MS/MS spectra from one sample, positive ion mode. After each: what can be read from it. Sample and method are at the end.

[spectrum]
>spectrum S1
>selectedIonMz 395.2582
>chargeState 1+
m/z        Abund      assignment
89.0603    26
95.0497    31         C6H7O+
105.0704   24         C8H9+
109.0651   17         C7H9O+
119.0857   17         C9H11+
121.1015   27
123.0807   30         C8H11O+
131.0858   21         C10H11+
133.1013   47
145.1013   45
161.0963   20         C11H13O+
173.0966   19         C12H13O+
173.1326   100        C13H17+
189.1274   38         C13H17O+
191.1433   32         C13H19O+
195.1233   17
196.1261   17         C15H16+•
201.1274   16         C14H17O+
205.1224   42         C13H17O2+
231.1380   24         C15H19O2+
377.2464   36
395.2562   29         precursor
Assignment: Best ion formula, uncertain: C26H35O3+. (p = 0.82). tR 10.9 min.

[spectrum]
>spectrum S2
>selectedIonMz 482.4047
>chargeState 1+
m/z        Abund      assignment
85.1018    5          C6H13+
89.0603    100
133.0861   65
151.0971   2
177.1122   16
195.1231   4
239.1482   4
283.1753   46         C12H27O7+
465.3805   4
Assignment: Likely formula C25H52O7 ([M+NH4]+, ion C25H56NO7+). (p = 0.89). tR 11.0 min.
Possible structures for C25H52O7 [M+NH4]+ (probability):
CCCCCCCCCCCCCOCCOCCOCCOCCOCCOCCO (0.27)
CCCCCCCCCCCC(C)OCCOCCOCCOCCOCCOCCO (in silico) (0.08)
not listed (0.65)

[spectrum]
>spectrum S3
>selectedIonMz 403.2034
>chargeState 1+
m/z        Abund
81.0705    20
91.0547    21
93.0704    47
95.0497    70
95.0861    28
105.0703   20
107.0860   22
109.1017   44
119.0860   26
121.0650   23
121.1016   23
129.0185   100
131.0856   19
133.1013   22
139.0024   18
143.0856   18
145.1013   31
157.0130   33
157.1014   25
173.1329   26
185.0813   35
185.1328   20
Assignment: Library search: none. Ranked ion formulas (unconfirmed): C23H32O4P+ (score 0.80, explains 95%). The first would be C23H31O4P as [M+H]+. Under C23H32O4P+: fragment formulas: 185.1328 C14H17+, 173.1329 C13H17+, 157.1014 C12H13+, 143.0856 C11H11+, 131.0856 C10H11+, 121.0650 C8H9O+, 119.0860 C9H11+, 109.1017 C8H13+, 107.0860 C8H11+, 105.0703 C8H9+, 95.0861 C7H11+, 95.0497 C6H7O+, 93.0704 C7H9+, 91.0547 C7H7+, 81.0705 C6H9+. tR 11.0 min.

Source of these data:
Source given for the study: environmental samples
Mass spectrometer: Q Exactive
Preparation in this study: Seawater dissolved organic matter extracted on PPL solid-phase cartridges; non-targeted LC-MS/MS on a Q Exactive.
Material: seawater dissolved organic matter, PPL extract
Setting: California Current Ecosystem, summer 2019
Extract: PPL solid-phase extraction
Project: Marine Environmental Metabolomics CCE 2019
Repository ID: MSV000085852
